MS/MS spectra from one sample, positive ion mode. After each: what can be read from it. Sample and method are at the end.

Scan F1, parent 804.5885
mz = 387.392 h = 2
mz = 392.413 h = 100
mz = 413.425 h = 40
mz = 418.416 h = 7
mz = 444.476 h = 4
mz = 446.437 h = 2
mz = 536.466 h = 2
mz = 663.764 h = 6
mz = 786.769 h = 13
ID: Ion formula C47H83NO7P+; adduct and structure open. This scan alone may not settle the call. Much of the strong signal is not assigned to this ion. Eluted at 3581 s.

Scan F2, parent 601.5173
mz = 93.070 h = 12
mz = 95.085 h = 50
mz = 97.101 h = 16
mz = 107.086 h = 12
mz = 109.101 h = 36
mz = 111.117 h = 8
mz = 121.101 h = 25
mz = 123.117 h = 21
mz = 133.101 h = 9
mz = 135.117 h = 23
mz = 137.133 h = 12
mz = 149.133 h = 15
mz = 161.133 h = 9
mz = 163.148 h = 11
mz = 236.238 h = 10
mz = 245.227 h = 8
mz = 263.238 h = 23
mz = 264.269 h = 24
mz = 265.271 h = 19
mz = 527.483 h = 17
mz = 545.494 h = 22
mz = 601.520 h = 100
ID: Ion C39H69O4+, likely [M+H-H2O]+ of C39H70O5; structure open. Eluted at 3571 s.
Peak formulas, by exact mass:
- 93.070: C7H9+
- 95.085: C7H11+
- 97.101: C7H13+
- 107.086: C8H11+
- 109.101: C8H13+
- 111.117: C8H15+
- 121.101: C9H13+
- 123.117: C9H15+
- 133.101: C10H13+
- 135.117: C10H15+
- 137.133: C10H17+
- 149.133: C11H17+
- 161.133: C12H17+
- 163.148: C12H19+
- 245.227: C18H29+
- 263.238: C18H31O+
- 527.483: C36H63O2+ (loss of C3H6O2)
- 545.494: C36H65O3+ (loss of C3H4O)
- 601.520: precursor

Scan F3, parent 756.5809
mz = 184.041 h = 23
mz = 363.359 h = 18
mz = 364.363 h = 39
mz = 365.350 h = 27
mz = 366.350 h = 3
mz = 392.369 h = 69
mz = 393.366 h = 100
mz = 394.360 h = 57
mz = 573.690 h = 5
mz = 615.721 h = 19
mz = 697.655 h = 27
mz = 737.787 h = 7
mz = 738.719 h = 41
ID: Ion formula probably C43H81NO7P+. The selected precursor is its M+2 isotope peak. Eluted at 3577 s.

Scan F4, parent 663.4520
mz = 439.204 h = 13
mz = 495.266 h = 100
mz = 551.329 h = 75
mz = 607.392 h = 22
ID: Likely Tris(2,4-di-tert-butylphenyl)phosphate, CC(C)(C)c1ccc(OP(=O)(Oc2ccc(C(C)(C)C)cc2C(C)(C)C)Oc2ccc(C(C)(C)C)cc2C(C)(C)C)c(C(C)(C)C)c1 (C42H63O4P, [M+H]+). Likely class: Organic phosphoric acids and derivatives. Eluted at 3515 s.
Chance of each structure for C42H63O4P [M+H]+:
- Tris(2,4-di-tert-butylphenyl)phosphate, CC(C)(C)c1ccc(OP(=O)(Oc2ccc(C(C)(C)C)cc2C(C)(C)C)Oc2ccc(C(C)(C)C)cc2C(C)(C)C)c(C(C)(C)C)c1 (80%)
- tris(3,5-ditert-butylphenyl) phosphate, CC(C)(C)c1cc(OP(=O)(Oc2cc(C(C)(C)C)cc(C(C)(C)C)c2)Oc2cc(C(C)(C)C)cc(C(C)(C)C)c2)cc(C(C)(C)C)c1 (4%)
- none of these (16%)
Peak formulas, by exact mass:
- 439.204: C26H32O4P+
- 495.266: C30H40O4P+
- 551.329: C34H48O4P+
- 607.392: C38H56O4P+ (loss of C4H8)

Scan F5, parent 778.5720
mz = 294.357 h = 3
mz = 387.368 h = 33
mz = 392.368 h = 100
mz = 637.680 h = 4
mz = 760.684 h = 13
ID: Ion formula C45H81NO7P+; adduct and structure open. This scan alone may not settle the call. Eluted at 3583 s.

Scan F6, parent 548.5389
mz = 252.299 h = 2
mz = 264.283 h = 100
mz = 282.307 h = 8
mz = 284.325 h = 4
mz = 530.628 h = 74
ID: Ion formula C36H70NO2+; adduct and structure open. This scan alone may not settle the call. Eluted at 3516 s.

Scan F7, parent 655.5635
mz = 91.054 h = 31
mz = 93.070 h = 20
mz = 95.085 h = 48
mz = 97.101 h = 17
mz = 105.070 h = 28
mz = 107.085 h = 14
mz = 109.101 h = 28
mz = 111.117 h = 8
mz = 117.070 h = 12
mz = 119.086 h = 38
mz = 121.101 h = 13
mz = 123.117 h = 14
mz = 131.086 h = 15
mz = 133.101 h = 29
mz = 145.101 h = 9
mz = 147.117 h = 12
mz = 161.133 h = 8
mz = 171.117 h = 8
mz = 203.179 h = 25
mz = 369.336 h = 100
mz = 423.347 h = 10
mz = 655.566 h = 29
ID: Ion formula probably C43H75O4+. Eluted at 3589 s.
Peak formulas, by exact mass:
- 91.054: C7H7+
- 93.070: C7H9+
- 95.085: C7H11+
- 97.101: C7H13+
- 105.070: C8H9+
- 107.085: C8H11+
- 109.101: C8H13+
- 111.117: C8H15+
- 117.070: C9H9+
- 119.086: C9H11+
- 121.101: C9H13+
- 123.117: C9H15+
- 131.086: C10H11+
- 133.101: C10H13+
- 145.101: C11H13+
- 147.117: C11H15+
- 161.133: C12H17+
- 171.117: C13H15+
- 203.179: C15H23+
- 369.336: C23H45O3+
- 423.347: C26H47O4+
- 655.566: precursor

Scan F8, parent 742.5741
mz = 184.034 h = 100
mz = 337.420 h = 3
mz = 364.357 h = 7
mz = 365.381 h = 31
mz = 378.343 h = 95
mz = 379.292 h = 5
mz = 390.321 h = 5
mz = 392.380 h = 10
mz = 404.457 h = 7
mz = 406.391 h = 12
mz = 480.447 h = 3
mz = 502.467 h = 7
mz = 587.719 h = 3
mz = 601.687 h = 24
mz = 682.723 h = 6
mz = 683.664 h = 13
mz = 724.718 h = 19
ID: Ion formula probably C42H81NO7P+. Much of the strong signal is not assigned to this ion. Eluted at 3603 s.

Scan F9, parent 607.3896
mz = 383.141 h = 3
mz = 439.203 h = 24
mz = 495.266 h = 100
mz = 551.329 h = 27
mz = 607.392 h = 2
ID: Ion C38H56O4P+, likely [M+H]+ of C38H55O4P; structure open. Likely class: Organic phosphoric acids and derivatives. Eluted at 3518 s.
Chance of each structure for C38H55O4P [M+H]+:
- CC(C)(C)c1ccc(OP(=O)(Oc2ccc(C(C)(C)C)cc2C(C)(C)C)Oc2ccc(C(C)(C)C)cc2C(C)(C)C)cc1 (in silico) (16%)
- (2-tert-butylphenyl) bis(2,4-ditert-butylphenyl) phosphate, CC(C)(C)c1ccc(OP(=O)(Oc2ccccc2C(C)(C)C)Oc2ccc(C(C)(C)C)cc2C(C)(C)C)c(C(C)(C)C)c1 (4%)
- none of these (80%)
Peak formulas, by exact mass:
- 439.203: C26H32O4P+
- 495.266: C30H40O4P+
- 551.329: C34H48O4P+ (loss of C4H8)
- 607.392: precursor

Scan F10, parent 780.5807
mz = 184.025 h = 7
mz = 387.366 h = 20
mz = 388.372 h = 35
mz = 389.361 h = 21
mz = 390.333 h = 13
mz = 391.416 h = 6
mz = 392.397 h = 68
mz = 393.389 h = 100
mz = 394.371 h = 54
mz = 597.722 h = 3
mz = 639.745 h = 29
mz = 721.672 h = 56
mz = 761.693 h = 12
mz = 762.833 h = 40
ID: Ion formula probably C45H81NO7P+. The selected precursor is its M+2 isotope peak. Eluted at 3576 s.

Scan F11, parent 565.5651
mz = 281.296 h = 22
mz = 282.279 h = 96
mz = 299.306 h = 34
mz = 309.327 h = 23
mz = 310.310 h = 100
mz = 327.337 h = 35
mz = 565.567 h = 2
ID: Likely N-[2-(hexadecanoylamino)ethyl]octadecanamide, CCCCCCCCCCCCCCCCCC(=O)NCCNC(=O)CCCCCCCCCCCCCCC or a close isomer (C36H72N2O2, [M+H]+). Eluted at 3609 s.
Chance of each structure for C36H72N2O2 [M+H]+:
- N-[2-(hexadecanoylamino)ethyl]octadecanamide, CCCCCCCCCCCCCCCCCC(=O)NCCNC(=O)CCCCCCCCCCCCCCC (73%)
- none of these (27%)
Peak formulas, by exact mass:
- 281.296: C18H37N2+
- 282.279: C18H36NO+
- 299.306: C18H39N2O+
- 309.327: C20H41N2+
- 310.310: C20H40NO+
- 327.337: C20H43N2O+
- 565.567: precursor

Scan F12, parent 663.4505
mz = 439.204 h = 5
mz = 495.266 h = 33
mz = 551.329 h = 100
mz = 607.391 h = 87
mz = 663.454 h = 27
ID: Likely Tris(2,4-di-tert-butylphenyl)phosphate, CC(C)(C)c1ccc(OP(=O)(Oc2ccc(C(C)(C)C)cc2C(C)(C)C)Oc2ccc(C(C)(C)C)cc2C(C)(C)C)c(C(C)(C)C)c1 (C42H63O4P, [M+H]+). Likely class: Organic phosphoric acids and derivatives. Eluted at 3600 s.
Chance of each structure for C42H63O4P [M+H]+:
- Tris(2,4-di-tert-butylphenyl)phosphate, CC(C)(C)c1ccc(OP(=O)(Oc2ccc(C(C)(C)C)cc2C(C)(C)C)Oc2ccc(C(C)(C)C)cc2C(C)(C)C)c(C(C)(C)C)c1 (78%)
- none of these (22%)
Peak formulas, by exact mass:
- 439.204: C26H32O4P+
- 495.266: C30H40O4P+
- 551.329: C34H48O4P+
- 607.391: C38H56O4P+ (loss of C4H8)
- 663.454: precursor

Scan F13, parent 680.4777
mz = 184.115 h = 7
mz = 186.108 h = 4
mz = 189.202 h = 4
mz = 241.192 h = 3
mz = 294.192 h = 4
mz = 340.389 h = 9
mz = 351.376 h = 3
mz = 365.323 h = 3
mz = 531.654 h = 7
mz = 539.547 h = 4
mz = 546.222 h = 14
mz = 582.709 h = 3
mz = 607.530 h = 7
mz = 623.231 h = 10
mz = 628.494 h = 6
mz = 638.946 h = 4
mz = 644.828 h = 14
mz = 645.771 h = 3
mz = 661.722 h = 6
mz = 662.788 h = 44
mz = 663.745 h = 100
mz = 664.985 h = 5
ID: Ion formula C42H67NO4P+; adduct and structure open. This ion alone may not settle the call. Much of the strong signal is not assigned to this ion. Eluted at 3516 s.

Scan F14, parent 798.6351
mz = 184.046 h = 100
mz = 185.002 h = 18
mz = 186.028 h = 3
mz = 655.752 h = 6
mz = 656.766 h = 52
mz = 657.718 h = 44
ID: Ion formula probably C46H89NO7P+. Eluted at 3519 s.

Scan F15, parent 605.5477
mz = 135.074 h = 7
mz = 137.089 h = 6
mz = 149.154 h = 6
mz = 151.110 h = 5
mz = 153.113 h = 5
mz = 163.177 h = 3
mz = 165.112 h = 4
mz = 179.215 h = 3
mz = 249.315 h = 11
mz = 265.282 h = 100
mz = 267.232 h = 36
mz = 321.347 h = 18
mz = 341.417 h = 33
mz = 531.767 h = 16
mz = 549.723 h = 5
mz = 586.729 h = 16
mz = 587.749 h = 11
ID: Ion formula C39H73O4+; adduct and structure open. This scan alone may not settle the call. Eluted at 3596 s.

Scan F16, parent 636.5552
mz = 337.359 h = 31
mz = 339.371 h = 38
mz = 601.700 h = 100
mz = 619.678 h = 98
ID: Reads as inorganic or metal-containing ion. Eluted at 3566 s.

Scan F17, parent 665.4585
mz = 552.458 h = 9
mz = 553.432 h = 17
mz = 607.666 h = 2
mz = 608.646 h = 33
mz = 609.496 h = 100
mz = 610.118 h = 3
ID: Ion formula C42H64O4P+; adduct and structure open. The selected precursor is its M+2 isotope peak. Eluted at 3518 s.

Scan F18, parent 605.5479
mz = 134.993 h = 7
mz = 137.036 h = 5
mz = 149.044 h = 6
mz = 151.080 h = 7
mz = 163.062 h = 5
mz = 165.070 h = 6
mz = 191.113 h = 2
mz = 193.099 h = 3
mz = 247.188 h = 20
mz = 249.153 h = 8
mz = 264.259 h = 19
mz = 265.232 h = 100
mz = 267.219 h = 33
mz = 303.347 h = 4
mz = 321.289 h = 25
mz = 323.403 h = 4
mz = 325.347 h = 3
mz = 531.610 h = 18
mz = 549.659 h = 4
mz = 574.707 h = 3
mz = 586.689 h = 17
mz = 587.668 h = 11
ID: Ion formula C39H73O4+; adduct and structure open. This scan alone may not settle the call. Much of the strong signal is not assigned to this ion. Eluted at 3529 s.

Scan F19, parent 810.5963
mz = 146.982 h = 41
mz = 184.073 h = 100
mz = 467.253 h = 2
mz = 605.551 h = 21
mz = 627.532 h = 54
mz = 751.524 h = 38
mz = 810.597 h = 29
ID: A weak lead: PC 38:4, C46H84NO8P, [M+H]+. This scan alone may not settle the call. Eluted at 3587 s.
Peak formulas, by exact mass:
- 184.073: C5H15NO4P+
- 605.551: C39H73O4+
- 627.532: C41H71O4+
- 751.524: C43H76O8P+ (loss of C3H9N)
- 810.597: precursor

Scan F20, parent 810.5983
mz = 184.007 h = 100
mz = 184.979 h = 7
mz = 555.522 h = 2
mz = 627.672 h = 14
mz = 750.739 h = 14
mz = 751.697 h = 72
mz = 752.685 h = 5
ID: Ion formula probably C46H85NO8P+. Eluted at 3526 s.

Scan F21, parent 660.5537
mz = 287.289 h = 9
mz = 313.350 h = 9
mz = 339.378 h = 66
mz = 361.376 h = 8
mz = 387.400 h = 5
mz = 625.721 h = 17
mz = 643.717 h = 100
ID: Ion formula C41H74NO5+; adduct and structure open. This scan alone may not settle the call. Much of the strong signal is not assigned to this ion. Eluted at 3550 s.

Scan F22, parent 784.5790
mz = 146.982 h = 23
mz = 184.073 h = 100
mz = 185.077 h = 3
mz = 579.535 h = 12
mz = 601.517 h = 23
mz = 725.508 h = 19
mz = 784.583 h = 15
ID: Ion formula probably C42H84NNaO8P+. Eluted at 3554 s.
Peak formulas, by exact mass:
- 146.982: C2H5NaO4P+
- 725.508: C39H75NaO8P+ (loss of C3H9N)
- 784.583: precursor

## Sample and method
Sample origin: Papio anubis
MS platform: LTQ Orbitrap Velos (Thermo Scientific)
Study design: Study of how moderate maternal nutrient restriction causing intrauterine growth restriction affects fetal baboon cardiac tissue. Lipidomics of fetal heart tissue was done, with fetuses from control-fed or 70% diet-restricted mothers.
Sample: material: fetal cardiac tissue
Study: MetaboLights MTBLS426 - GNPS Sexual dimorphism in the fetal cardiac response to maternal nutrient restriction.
Tags: Papio anubis
Accession: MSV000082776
